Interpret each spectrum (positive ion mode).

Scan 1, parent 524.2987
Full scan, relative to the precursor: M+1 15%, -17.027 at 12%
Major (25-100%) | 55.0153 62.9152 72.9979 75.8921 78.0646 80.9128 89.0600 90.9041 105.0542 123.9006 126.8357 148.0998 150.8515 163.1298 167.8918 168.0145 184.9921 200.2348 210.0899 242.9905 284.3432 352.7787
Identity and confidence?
No confident match or formula. Observed at 6.5 min. Collision energy 15.

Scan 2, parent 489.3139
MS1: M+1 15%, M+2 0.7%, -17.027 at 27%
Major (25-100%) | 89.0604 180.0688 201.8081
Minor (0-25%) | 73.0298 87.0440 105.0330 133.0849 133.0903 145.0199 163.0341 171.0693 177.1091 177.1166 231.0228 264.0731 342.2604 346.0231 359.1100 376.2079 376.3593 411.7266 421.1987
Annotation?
Not annotated. Observed at 6.3 min. Collision energy 15.

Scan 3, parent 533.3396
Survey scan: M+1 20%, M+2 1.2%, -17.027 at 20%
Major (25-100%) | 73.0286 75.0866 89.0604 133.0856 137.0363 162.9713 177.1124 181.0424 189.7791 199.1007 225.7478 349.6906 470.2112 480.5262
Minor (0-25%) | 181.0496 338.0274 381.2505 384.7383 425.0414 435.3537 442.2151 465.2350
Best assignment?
Unknown. Observed at 6.4 min. Collision energy 15.

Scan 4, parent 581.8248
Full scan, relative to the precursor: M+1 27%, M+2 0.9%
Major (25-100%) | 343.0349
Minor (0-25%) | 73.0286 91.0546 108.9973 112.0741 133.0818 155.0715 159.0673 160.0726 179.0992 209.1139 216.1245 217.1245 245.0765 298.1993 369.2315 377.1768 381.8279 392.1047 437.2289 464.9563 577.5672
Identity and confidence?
Not annotated. Observed at 6.6 min. Collision energy 15.

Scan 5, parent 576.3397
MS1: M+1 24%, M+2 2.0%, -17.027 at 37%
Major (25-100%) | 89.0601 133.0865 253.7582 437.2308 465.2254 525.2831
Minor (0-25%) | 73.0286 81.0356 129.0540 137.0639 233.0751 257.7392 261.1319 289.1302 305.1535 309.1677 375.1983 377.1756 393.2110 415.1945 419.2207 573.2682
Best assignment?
No annotation. Observed at 6.4 min. Collision energy 15.

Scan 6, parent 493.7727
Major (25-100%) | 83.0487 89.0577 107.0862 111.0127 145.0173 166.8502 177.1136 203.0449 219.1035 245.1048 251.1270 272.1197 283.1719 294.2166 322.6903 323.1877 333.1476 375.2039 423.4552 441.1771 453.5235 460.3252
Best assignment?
Not annotated. The spectrum may be mixed. Observed at 6.7 min. Collision energy 15.

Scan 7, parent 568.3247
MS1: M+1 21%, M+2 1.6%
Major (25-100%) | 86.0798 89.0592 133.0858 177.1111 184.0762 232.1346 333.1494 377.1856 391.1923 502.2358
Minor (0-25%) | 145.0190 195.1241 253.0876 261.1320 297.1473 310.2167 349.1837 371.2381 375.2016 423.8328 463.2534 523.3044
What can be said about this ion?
Neutral losses: CH3NO to 523.3044. Observed at 6.6 min. Collision energy 15.

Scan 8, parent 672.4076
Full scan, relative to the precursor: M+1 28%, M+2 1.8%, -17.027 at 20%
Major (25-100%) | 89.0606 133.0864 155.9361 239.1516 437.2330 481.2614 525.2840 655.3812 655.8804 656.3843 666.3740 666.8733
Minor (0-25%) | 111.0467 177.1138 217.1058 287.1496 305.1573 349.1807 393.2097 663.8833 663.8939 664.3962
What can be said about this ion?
Neutral losses: NH3 to 655.3812. Candidate ion formulas, none certain: C38H58NO9+, score 0.20. Observed at 6.3 min. Collision energy 15.

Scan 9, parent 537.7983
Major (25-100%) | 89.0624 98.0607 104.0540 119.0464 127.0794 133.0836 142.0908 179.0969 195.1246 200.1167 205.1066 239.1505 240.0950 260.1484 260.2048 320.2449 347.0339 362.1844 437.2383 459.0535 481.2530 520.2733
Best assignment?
Not annotated. The spectrum may be mixed. Observed at 6.5 min. Collision energy 15.

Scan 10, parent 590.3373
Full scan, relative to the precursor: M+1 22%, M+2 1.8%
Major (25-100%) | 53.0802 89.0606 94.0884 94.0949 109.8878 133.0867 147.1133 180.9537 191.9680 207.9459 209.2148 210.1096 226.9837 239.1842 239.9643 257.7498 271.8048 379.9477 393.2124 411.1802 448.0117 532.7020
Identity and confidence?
Not annotated. Observed at 6.6 min. Collision energy 15.

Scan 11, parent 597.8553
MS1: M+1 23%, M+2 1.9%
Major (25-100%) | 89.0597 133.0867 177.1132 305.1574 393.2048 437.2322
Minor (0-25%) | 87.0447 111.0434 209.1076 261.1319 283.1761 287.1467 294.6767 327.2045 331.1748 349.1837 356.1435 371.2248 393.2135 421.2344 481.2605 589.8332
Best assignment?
Unassigned. Observed at 6.2 min. Collision energy 15.

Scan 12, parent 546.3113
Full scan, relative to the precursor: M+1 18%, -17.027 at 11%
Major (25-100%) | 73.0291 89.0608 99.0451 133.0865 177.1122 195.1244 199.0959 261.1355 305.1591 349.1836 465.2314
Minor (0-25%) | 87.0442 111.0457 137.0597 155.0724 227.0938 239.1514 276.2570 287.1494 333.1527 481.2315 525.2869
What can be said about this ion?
Reads as multiply charged ion. Another ion of the same compound would help confirm this. (p = 0.90). Observed at 6.5 min. Collision energy 15.

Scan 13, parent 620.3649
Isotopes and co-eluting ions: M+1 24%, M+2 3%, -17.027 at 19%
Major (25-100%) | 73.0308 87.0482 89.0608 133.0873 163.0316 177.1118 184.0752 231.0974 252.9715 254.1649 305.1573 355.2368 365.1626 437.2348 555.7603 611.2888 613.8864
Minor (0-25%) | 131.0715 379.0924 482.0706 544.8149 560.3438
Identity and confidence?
Neutral losses: C2H4O2 to 560.3438. Observed at 6.5 min. Collision energy 15.

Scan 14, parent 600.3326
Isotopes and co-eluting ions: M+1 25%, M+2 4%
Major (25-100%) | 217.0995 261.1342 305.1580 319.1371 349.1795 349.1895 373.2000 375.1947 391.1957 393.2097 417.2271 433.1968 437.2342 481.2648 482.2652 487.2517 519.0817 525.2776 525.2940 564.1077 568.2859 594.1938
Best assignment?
Not annotated. Observed at 6.2 min. Collision energy 15.

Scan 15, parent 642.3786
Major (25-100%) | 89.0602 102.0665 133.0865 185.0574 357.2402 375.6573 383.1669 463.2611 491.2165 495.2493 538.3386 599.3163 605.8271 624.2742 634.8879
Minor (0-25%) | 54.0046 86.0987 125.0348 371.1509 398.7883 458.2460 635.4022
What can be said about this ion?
Not annotated. The spectrum may be mixed. Observed at 6.5 min. Collision energy 15.

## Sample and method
Acquired on: Waters SYNAPT G2-S
